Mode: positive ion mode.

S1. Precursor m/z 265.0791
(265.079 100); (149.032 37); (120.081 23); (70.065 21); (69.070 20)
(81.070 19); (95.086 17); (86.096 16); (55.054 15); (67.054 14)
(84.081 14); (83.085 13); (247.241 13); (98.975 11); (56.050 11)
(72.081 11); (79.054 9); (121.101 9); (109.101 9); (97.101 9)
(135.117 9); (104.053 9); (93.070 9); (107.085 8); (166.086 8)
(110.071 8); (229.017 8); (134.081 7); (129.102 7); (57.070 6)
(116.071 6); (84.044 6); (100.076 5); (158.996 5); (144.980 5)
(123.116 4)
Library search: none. Formula candidates: C10H12F3N2O3+ 0.14. Small ions: 134.081 C5H12NO3+, 129.102 C6H13N2O+, 116.071 C5H10NO2+, 110.071 C5H8N3+, 100.076 C5H10NO+, 86.096 C5H12N+, 84.081 C5H10N+, 84.044 C4H6NO+, 83.085 C6H11+, 81.070 C6H9+, 79.054 C6H7+, 72.081 C4H10N+, 70.065 C4H8N+, 69.070 C5H9+, 67.054 C5H7+, 57.070 C4H9+, 56.050 C3H6N+, 55.054 C4H7+. Often a marker: 110.071 (histidine immonium), 86.096 (leucine or isoleucine immonium), 84.081 (lysine or pipecolate immonium); isomers are possible. It comes off at 0.9 min.

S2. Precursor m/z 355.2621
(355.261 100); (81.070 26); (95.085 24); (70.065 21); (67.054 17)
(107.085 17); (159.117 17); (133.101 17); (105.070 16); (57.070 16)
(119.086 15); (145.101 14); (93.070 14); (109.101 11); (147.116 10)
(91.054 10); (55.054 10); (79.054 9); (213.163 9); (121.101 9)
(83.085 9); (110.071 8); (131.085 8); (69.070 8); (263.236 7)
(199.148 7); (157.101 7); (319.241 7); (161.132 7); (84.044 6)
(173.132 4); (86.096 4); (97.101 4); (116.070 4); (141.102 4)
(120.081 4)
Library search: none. No formula scored well. Neutral losses: 2 H2O to 319.241. Small ions: 173.132 C13H17+, 161.132 C12H17+, 159.117 C12H15+, 157.101 C12H13+, 145.101 C11H13+, 141.102 C7H13N2O+, 133.101 C10H13+, 131.085 C10H11+, 121.101 C9H13+, 120.081 C8H10N+, 119.086 C9H11+, 116.070 C5H10NO2+, 110.071 C5H8N3+, 109.101 C8H13+, 107.085 C8H11+, 105.070 C8H9+, 97.101 C7H13+, 95.085 C7H11+, 93.070 C7H9+, 91.054 C7H7+, 86.096 C5H12N+, 84.044 C4H6NO+, 83.085 C6H11+, 81.070 C6H9+, 79.054 C6H7+, 70.065 C4H8N+, 69.070 C5H9+, 67.054 C5H7+, 57.070 C4H9+, 55.054 C4H7+. Often a marker: 110.071 (histidine immonium), 91.054 (benzyl or tropylium), 84.044 (glutamate or glutamine fragment); isomers are possible. It comes off at 1.7 min.

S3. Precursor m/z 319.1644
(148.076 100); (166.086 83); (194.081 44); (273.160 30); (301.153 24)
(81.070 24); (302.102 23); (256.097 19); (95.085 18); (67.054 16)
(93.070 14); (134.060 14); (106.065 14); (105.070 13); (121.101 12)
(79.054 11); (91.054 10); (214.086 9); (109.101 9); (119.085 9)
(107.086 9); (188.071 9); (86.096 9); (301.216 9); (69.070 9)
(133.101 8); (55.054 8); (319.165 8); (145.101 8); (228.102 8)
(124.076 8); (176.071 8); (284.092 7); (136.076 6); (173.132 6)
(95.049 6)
Best ion formula, uncertain: C17H23N2O4+. A better scan would help confirm this. (p = 0.76). It comes off at 2.6 min.
Fragment ions: 55.054 = C4H7+; 67.054 = C5H7+; 69.070 = C5H9+; 79.054 = C6H7+; 81.070 = C6H9+; 86.096 = C5H12N+; 91.054 = C7H7+; 93.070 = C7H9+; 95.049 = C6H7O+; 95.085 = C7H11+; 105.070 = C8H9+; 106.065 = C7H8N+; 107.086 = C8H11+; 109.101 = C8H13+; 119.085 = C9H11+; 121.101 = C9H13+; 124.076 = C7H10NO+; 133.101 = C10H13+; 134.060 = C8H8NO+; 136.076 = C8H10NO+; 145.101 = C11H13+; 148.076 = C9H10NO+; 166.086 = C9H12NO2+; 173.132 = C13H17+; 176.071 = C10H10NO2+; 188.071 = C11H10NO2+; 194.081 = C10H12NO3+; 214.086 = C13H12NO2+; 228.102 = C14H14NO2+ loss of C3H9NO2; 256.097 = C15H14NO3+ loss of C2H9NO; 273.160 = C16H21N2O2+ loss of CH2O2; 319.165 = C17H23N2O4+ (precursor)

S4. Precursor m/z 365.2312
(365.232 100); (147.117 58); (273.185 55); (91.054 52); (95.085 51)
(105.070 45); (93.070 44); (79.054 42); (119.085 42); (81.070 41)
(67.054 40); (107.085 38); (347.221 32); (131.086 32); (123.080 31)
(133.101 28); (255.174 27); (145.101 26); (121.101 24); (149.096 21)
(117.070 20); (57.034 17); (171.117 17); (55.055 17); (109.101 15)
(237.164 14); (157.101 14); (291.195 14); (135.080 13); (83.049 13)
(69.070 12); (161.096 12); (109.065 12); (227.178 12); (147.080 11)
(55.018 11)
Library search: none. No formula scored well. Neutral losses: H2O to 347.221. Small ions: 171.117 C13H15+, 157.101 C12H13+, 149.096 C10H13O+, 147.117 C11H15+, 145.101 C11H13+, 135.080 C9H11O+, 133.101 C10H13+, 131.086 C10H11+, 123.080 C8H11O+, 121.101 C9H13+, 119.085 C9H11+, 117.070 C9H9+, 109.101 C8H13+, 109.065 C7H9O+, 107.085 C8H11+, 105.070 C8H9+, 95.085 C7H11+, 93.070 C7H9+, 91.054 C7H7+, 83.049 C5H7O+, 81.070 C6H9+, 79.054 C6H7+, 69.070 C5H9+, 67.054 C5H7+, 57.034 C3H5O+, 55.055 C4H7+, 55.018 C3H3O+. Often a marker: 91.054 (benzyl or tropylium); isomers are possible. It comes off at 2.6 min.

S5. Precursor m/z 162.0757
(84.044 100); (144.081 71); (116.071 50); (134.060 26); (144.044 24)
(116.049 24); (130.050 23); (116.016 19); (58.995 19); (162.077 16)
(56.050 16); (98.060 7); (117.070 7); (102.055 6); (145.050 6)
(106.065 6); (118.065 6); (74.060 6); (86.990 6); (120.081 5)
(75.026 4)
Tentatively Glutamic acid gamma methyl ester, COC(=O)CCC(N)C(=O)O or a related isomer (C6H11NO4, [M+H]+). (p = 0.59). It comes off at 2.7 min.
Chance of each structure for C6H11NO4 [M+H]+: 0.29 Glutamic acid gamma methyl ester, COC(=O)CCC(N)C(=O)O; 0.04 Aminoadipate, NC(CCCC(=O)O)C(=O)O; 0.03 methyl glutamate, COC(=O)C(N)CCC(=O)O; 0.64 not listed
Fragment ions: 56.050 = C3H6N+; 74.060 = C3H8NO+ loss of C3H4O3; 84.044 = C4H6NO+ loss of C2H6O3; 98.060 = C5H8NO+ loss of CH2O2 + H2O; 102.055 = C4H8NO2+ loss of C2H4O2; 116.071 = C5H10NO2+ loss of CH2O2; 130.050 = C5H8NO3+ loss of CH4O; 162.077 = C6H12NO4+ (precursor)

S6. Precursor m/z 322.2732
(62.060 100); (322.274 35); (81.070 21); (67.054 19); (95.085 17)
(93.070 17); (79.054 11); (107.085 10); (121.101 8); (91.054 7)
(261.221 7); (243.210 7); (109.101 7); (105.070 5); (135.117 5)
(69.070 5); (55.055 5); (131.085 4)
Tentatively the lipid NAE 18:3 (C20H35NO2, [M+H]+). (p = 0.98). It comes off at 2.9 min.
Fragment ions: 55.055 = C4H7+; 62.060 = C2H8NO+; 67.054 = C5H7+; 69.070 = C5H9+; 79.054 = C6H7+; 81.070 = C6H9+; 91.054 = C7H7+; 93.070 = C7H9+; 95.085 = C7H11+; 105.070 = C8H9+; 107.085 = C8H11+; 109.101 = C8H13+; 121.101 = C9H13+; 131.085 = C10H11+; 135.117 = C10H15+; 243.210 = C18H27+ loss of C2H9NO2; 261.221 = C18H29O+ loss of C2H7NO; 322.274 = C20H36NO2+ (precursor)

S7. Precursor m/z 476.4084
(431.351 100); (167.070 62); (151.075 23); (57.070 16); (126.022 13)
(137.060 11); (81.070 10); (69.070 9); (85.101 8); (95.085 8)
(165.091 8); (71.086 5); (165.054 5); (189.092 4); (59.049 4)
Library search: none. Formula candidates: C30H54NO3+ 0.89. Assuming C30H54NO3+: fragment formulas: 431.351 C28H47O3+, 189.092 C12H13O2+, 167.070 C9H11O3+, 165.091 C10H13O2+, 165.054 C9H9O3+, 151.075 C9H11O2+, 137.060 C8H9O2+, 95.085 C7H11+, 85.101 C6H13+, 81.070 C6H9+, 71.086 C5H11+, 69.070 C5H9+, 59.049 C3H7O+, 57.070 C4H9+. Neutral losses: C2H7N to 431.351. It comes off at 3.9 min.

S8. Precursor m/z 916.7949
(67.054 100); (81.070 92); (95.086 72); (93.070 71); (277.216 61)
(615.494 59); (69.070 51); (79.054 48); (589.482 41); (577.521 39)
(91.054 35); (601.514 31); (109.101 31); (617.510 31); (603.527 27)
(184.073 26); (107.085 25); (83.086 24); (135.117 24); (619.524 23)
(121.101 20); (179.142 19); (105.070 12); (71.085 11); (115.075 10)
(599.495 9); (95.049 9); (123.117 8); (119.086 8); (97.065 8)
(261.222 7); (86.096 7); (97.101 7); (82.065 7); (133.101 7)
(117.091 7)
Best ion formula, uncertain: C57H106NO7+. It comes off at 4.5 min.
Fragment ions: 67.054 = C5H7+; 69.070 = C5H9+; 71.085 = C5H11+; 79.054 = C6H7+; 81.070 = C6H9+; 83.086 = C6H11+; 91.054 = C7H7+; 93.070 = C7H9+; 95.049 = C6H7O+; 95.086 = C7H11+; 97.065 = C6H9O+; 97.101 = C7H13+; 105.070 = C8H9+; 107.085 = C8H11+; 109.101 = C8H13+; 115.075 = C6H11O2+; 117.091 = C6H13O2+; 119.086 = C9H11+; 121.101 = C9H13+; 123.117 = C9H15+; 133.101 = C10H13+; 135.117 = C10H15+; 179.142 = C12H19O+; 184.073 = C9H12O4+•; 261.222 = C18H29O+; 277.216 = C18H29O2+; 577.521 = C37H69O4+; 589.482 = C37H65O5+

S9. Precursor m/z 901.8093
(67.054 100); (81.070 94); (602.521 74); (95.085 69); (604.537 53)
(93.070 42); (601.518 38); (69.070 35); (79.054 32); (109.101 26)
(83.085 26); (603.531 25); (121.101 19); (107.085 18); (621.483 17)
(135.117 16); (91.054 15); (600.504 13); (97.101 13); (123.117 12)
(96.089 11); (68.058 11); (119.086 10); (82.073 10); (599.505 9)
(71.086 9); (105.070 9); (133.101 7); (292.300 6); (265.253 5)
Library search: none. No formula scored well. Small ions: 135.117 C10H15+, 133.101 C10H13+, 123.117 C9H15+, 121.101 C9H13+, 119.086 C9H11+, 109.101 C8H13+, 107.085 C8H11+, 105.070 C8H9+, 97.101 C7H13+, 95.085 C7H11+, 93.070 C7H9+, 91.054 C7H7+, 83.085 C6H11+, 81.070 C6H9+, 79.054 C6H7+, 71.086 C5H11+, 69.070 C5H9+, 67.054 C5H7+. It comes off at 4.6 min.

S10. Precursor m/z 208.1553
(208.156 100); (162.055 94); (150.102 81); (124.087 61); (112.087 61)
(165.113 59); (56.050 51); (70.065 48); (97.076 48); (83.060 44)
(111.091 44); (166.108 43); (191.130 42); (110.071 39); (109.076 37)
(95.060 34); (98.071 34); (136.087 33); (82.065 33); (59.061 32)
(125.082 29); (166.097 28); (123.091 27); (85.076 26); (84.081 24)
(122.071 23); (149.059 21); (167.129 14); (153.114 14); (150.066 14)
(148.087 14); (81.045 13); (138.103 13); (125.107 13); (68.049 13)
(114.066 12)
Best ion formula, uncertain: C10H18N5+. (p = 0.71). It comes off at 5.3 min.
Fragment ions: 56.050 = C3H6N+; 59.061 = C2H7N2+; 68.049 = C4H6N+; 70.065 = C4H8N+; 81.045 = C4H5N2+; 82.065 = C5H8N+; 83.060 = C4H7N2+; 84.081 = C5H10N+; 85.076 = C4H9N2+; 95.060 = C5H7N2+; 97.076 = C5H9N2+; 98.071 = C4H8N3+; 109.076 = C6H9N2+ loss of C4H9N3; 110.071 = C5H8N3+ loss of C5H10N2; 111.091 = C6H11N2+ loss of C4H7N3; 112.087 = C5H10N3+ loss of C5H8N2; 122.071 = C6H8N3+ loss of C4H10N2; 123.091 = C7H11N2+ loss of C3H7N3; 124.087 = C6H10N3+ loss of C4H8N2; 125.082 = C5H9N4+ loss of C5H9N; 125.107 = C7H13N2+ loss of C3H5N3; 136.087 = C7H10N3+ loss of C3H8N2; 138.103 = C7H12N3+ loss of C3H6N2; 148.087 = C8H10N3+ loss of C2H8N2; 150.102 = C8H12N3+ loss of C2H6N2; 153.114 = C7H13N4+ loss of C3H5N; 165.113 = C8H13N4+ loss of C2H5N; 166.108 = C7H12N5+ loss of C3H6; 167.129 = C8H15N4+ loss of C2H3N; 191.130 = C10H15N4+ loss of NH3; 208.156 = C10H18N5+ (precursor)

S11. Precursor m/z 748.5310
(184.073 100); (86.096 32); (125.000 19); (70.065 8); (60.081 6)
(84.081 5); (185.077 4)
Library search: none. No formula scored well. Small ions: 86.096 C5H12N+, 70.065 C4H8N+, 60.081 C3H10N+. It comes off at 5.7 min.

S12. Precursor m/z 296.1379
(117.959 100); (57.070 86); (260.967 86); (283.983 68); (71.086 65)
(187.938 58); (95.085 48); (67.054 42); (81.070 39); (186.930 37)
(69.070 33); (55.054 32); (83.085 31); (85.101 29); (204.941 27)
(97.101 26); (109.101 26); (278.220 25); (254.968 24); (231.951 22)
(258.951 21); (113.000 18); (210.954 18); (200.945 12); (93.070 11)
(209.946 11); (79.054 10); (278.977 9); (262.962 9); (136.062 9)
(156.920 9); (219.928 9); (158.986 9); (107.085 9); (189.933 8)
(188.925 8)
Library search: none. No formula scored well. Small ions: 136.062 C5H6N5+, 109.101 C8H13+, 107.085 C8H11+, 97.101 C7H13+, 95.085 C7H11+, 93.070 C7H9+, 85.101 C6H13+, 83.085 C6H11+, 81.070 C6H9+, 79.054 C6H7+, 71.086 C5H11+, 69.070 C5H9+, 67.054 C5H7+, 57.070 C4H9+, 55.054 C4H7+. It comes off at 5.7 min.

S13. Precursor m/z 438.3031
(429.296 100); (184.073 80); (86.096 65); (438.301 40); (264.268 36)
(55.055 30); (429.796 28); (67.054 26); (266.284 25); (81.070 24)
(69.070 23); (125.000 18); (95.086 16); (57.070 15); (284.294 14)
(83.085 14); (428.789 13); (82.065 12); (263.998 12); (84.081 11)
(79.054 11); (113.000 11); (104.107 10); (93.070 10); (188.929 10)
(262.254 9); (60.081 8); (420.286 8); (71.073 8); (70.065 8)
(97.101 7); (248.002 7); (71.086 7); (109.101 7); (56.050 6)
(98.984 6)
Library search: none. No formula scored well. Small ions: 109.101 C8H13+, 104.107 C5H14NO+, 97.101 C7H13+, 95.086 C7H11+, 93.070 C7H9+, 86.096 C5H12N+, 84.081 C5H10N+, 83.085 C6H11+, 82.065 C5H8N+, 81.070 C6H9+, 79.054 C6H7+, 71.086 C5H11+, 70.065 C4H8N+, 69.070 C5H9+, 67.054 C5H7+, 60.081 C3H10N+, 57.070 C4H9+, 56.050 C3H6N+, 55.055 C4H7+. It comes off at 5.7 min.

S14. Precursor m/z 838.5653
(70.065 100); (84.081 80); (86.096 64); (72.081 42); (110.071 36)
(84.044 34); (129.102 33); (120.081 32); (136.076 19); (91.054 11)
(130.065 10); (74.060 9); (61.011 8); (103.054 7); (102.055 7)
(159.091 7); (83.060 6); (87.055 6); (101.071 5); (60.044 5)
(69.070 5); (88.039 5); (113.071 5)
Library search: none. No formula scored well. Small ions: 159.091 C10H11N2+, 136.076 C8H10NO+, 130.065 C9H8N+, 129.102 C6H13N2O+, 120.081 C8H10N+, 113.071 C5H9N2O+, 110.071 C5H8N3+, 103.054 C8H7+, 102.055 C4H8NO2+, 101.071 C4H9N2O+, 91.054 C7H7+, 88.039 C3H6NO2+, 87.055 C3H7N2O+, 86.096 C5H12N+, 84.081 C5H10N+, 84.044 C4H6NO+, 83.060 C4H7N2+, 74.060 C3H8NO+, 72.081 C4H10N+, 70.065 C4H8N+, 69.070 C5H9+, 60.044 C2H6NO+. Often a marker: 136.076 (tyrosine immonium), 120.081 (phenylalanine immonium), 110.071 (histidine immonium); isomers are possible. It comes off at 6.0 min.

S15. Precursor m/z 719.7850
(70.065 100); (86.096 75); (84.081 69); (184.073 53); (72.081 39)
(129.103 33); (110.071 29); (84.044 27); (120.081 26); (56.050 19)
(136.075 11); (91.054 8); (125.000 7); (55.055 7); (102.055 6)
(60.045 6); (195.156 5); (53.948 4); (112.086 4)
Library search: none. No formula scored well. Small ions: 136.075 C8H10NO+, 129.103 C6H13N2O+, 120.081 C8H10N+, 110.071 C5H8N3+, 102.055 C4H8NO2+, 91.054 C7H7+, 86.096 C5H12N+, 84.081 C5H10N+, 84.044 C4H6NO+, 72.081 C4H10N+, 70.065 C4H8N+, 60.045 C2H6NO+, 56.050 C3H6N+, 55.055 C4H7+. Often a marker: 120.081 (phenylalanine immonium), 110.071 (histidine immonium), 84.081 (lysine or pipecolate immonium); isomers are possible. It comes off at 6.0 min.

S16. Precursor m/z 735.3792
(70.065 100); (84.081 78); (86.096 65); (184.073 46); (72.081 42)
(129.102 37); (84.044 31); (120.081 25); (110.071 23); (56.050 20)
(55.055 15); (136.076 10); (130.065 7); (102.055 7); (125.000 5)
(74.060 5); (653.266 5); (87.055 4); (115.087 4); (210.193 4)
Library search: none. No formula scored well. Small ions: 136.076 C8H10NO+, 130.065 C9H8N+, 129.102 C6H13N2O+, 120.081 C8H10N+, 110.071 C5H8N3+, 102.055 C4H8NO2+, 86.096 C5H12N+, 84.081 C5H10N+, 84.044 C4H6NO+, 72.081 C4H10N+, 70.065 C4H8N+, 56.050 C3H6N+, 55.055 C4H7+. Often a marker: 120.081 (phenylalanine immonium), 110.071 (histidine immonium), 84.081 (lysine or pipecolate immonium); isomers are possible. It comes off at 6.0 min.

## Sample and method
Species: Mus musculus
Instrument: Q Exactive
Preparation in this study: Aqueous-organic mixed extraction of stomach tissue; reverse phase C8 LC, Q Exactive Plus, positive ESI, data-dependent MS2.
Sample metadata: method: C8 reverse phase, positive ESI, Q Exactive Plus, ddMS2; health: Chagas disease (infected); time: 89 days; stomach position: right; material: stomach tissue
Data set: Mice GIMap Stomach Positive
Repository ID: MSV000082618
